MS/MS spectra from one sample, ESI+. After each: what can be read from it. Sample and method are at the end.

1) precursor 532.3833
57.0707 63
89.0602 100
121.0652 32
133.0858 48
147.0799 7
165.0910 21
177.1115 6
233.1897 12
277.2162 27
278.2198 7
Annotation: [M+NH4]+ of C28H50O8, probably CC(C)(C)CC(C)(C)c1ccc(OCCOCCOCCOCCOCCOCCOCCO)cc1. Class: Benzene and substituted derivatives. (p = 0.78). Elutes at 11.8 min.
Peak formulas, by exact mass: 57.0707: C4H9+ | 121.0652: C8H9O+ | 165.0910: C10H13O2+ | 233.1897: C16H25O+ | 277.2162: C18H29O2+
Candidates for C28H50O8 [M+NH4]+, with the chance of each: 0.78 CC(C)(C)CC(C)(C)c1ccc(OCCOCCOCCOCCOCCOCCOCCO)cc1 | 0.22 not listed

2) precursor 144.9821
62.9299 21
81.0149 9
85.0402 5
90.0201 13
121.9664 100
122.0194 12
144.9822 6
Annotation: Reads as inorganic or metal-containing ion. (p = 0.80). Elutes at 11.8 min.

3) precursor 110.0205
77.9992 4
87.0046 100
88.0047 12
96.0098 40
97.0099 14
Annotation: Reads as magnesium adduct ion (MgC2H4N3O+). (p = 0.92). Elutes at 11.8 min.

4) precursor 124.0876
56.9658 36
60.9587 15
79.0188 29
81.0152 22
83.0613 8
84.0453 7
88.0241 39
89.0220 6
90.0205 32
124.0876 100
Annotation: Best ion formula, uncertain: C6H10N3+. Some main peaks are unassigned, so the spectrum may be mixed. Elutes at 11.8 min.

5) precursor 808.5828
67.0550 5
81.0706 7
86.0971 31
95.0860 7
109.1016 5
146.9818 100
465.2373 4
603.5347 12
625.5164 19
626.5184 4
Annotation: Likely formula C44H84NO8P ([M+Na]+, ion C44H84NNaO8P+). Class: Glycerophospholipids. (p = 0.82). Elutes at 11.9 min.
Peak formulas, by exact mass: 67.0550: C5H7+ | 81.0706: C6H9+ | 86.0971: C5H12N+ | 95.0860: C7H11+ | 109.1016: C8H13+ | 146.9818: C2H5NaO4P+ | 465.2373: C23H39NaO6P+

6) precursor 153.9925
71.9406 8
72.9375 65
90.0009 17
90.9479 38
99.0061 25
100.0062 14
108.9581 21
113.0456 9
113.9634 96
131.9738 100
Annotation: Reads as inorganic or metal-containing ion. (p = 0.80). Elutes at 11.8 min.

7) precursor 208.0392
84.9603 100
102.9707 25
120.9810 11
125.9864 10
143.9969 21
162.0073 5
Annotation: Reads as calcium adduct ion (CaC7H10N3O2+). (p = 0.80). Elutes at 11.8 min.

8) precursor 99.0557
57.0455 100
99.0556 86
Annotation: Likely formula C4H6N2O ([M+H]+, ion C4H7N2O+). This scan alone may not settle the call. (p = 0.88). Elutes at 11.8 min.
Peak formulas, by exact mass: 57.0455: C2H5N2+ (C2H2O lost) | 99.0556: C4H7N2O+ (precursor)
Candidates for C4H6N2O [M+H]+, with the chance of each: 0.10 3,5-dimethyl-1,2,4-oxadiazole, Cc1noc(C)n1 | 0.90 not listed

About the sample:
Organism: Equus caballus
Health: equine metabolic syndrome
Method: dd-MS2 acquisition
Material: blood plasma
Study: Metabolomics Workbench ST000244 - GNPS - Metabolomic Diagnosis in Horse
Tags: Metabolomics Workbench, ST000244, comparison
